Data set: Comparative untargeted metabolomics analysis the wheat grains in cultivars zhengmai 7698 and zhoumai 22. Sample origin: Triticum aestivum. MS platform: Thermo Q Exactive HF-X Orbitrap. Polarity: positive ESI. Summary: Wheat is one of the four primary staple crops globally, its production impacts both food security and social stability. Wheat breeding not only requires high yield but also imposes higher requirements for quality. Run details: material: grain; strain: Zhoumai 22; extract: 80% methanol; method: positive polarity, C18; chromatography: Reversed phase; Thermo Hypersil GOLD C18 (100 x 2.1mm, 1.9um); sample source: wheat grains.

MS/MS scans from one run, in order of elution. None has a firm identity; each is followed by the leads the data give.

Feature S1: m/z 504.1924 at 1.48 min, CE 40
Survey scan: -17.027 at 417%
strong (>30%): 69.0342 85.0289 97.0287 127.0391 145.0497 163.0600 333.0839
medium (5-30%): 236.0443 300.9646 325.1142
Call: Ion C18H34NO15+, likely [M+NH4]+ of C18H30O15; structure open.
Peaks:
69.0342 = C4H5O+
85.0289 = C4H5O2+
97.0287 = C5H5O2+
127.0391 = C6H7O3+
145.0497 = C6H9O4+
163.0600 = C6H11O5+
325.1142 = C12H21O10+ loss of C6H13NO5

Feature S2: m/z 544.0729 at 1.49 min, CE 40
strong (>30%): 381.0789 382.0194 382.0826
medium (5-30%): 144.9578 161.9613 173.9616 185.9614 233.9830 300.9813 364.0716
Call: Reads as inorganic or metal-containing ion. The spectrum may be mixed.

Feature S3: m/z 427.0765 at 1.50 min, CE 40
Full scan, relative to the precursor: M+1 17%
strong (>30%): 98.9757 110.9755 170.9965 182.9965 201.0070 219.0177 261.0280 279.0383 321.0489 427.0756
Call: No formula scored well. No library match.

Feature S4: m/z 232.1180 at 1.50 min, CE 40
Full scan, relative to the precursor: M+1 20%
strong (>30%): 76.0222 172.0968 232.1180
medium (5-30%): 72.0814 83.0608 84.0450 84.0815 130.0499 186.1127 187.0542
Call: Ion C10H18NO5+, likely [M+H]+ of C10H17NO5; structure open.
Peaks:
72.0814 = C4H10N+ loss of C6H8O5
84.0450 = C4H6NO+ loss of C6H12O4
84.0815 = C5H10N+ loss of C5H8O5
130.0499 = C5H8NO3+ loss of C5H10O2
172.0968 = C8H14NO3+ loss of C2H4O2
186.1127 = C9H16NO3+ loss of CH2O2
232.1180 = C10H18NO5+ precursor

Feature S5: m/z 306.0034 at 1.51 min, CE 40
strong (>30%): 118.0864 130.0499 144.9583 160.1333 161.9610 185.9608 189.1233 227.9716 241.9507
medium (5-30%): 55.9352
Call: Reads as inorganic or metal-containing ion. The spectrum may be mixed.

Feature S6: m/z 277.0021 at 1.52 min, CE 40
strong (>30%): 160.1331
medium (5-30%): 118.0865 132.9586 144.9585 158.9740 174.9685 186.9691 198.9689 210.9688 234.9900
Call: Reads as inorganic or metal-containing ion. The spectrum may be mixed.

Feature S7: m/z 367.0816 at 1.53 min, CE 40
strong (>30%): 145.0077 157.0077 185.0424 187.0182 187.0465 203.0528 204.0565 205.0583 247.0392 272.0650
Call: Losses from the precursor: C6H12O6 to 187.0182. No formula scored well. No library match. The spectrum may be mixed.

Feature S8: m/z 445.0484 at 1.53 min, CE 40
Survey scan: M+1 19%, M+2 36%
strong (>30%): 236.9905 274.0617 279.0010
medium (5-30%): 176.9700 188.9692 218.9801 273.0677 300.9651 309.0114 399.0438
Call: Losses from the precursor: CH2O2 to 399.0438. No formula scored well. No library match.

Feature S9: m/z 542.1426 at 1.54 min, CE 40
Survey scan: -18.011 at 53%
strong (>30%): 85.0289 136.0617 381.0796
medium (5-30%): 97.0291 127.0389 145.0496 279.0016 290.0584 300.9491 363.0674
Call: Small ions: 97.0291 C5H5O2+, 85.0289 C4H5O2+. No formula scored well. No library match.

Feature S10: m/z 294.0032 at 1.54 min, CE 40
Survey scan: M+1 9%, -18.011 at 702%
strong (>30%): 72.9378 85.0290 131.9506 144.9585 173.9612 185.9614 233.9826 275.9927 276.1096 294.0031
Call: Reads as inorganic or metal-containing ion.

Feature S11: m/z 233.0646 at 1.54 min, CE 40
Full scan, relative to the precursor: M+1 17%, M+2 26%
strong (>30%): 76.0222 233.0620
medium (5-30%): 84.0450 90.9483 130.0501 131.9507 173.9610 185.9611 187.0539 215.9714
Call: Small ions: 130.0501 C5H8NO3+, 84.0450 C4H6NO+. Commonly read as 84.0450 (glutamate or glutamine fragment), though other structures fit. No formula scored well. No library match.

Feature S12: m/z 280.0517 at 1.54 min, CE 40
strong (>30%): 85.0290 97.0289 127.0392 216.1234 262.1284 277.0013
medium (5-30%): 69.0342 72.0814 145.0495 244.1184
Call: Small ions: 72.0814 C4H10N+, 69.0342 C4H5O+. No formula scored well. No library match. The spectrum may be mixed.

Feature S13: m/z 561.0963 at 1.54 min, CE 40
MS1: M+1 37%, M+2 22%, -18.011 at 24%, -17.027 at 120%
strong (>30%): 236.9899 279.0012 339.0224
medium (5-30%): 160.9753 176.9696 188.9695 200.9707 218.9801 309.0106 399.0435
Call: Losses from the precursor: C6H10O5 to 399.0435, C12H20O10 to 236.9899. No formula scored well. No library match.

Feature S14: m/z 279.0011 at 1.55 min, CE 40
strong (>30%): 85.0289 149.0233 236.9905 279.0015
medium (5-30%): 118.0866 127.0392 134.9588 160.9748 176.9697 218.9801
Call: Reads as metal adduct ion.

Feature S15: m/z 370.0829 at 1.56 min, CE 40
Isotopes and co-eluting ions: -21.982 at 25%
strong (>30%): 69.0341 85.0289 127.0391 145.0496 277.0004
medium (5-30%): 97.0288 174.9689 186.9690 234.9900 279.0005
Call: Small ions: 127.0391 C6H7O3+, 97.0288 C5H5O2+, 85.0289 C4H5O2+, 69.0341 C4H5O+. No formula scored well. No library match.
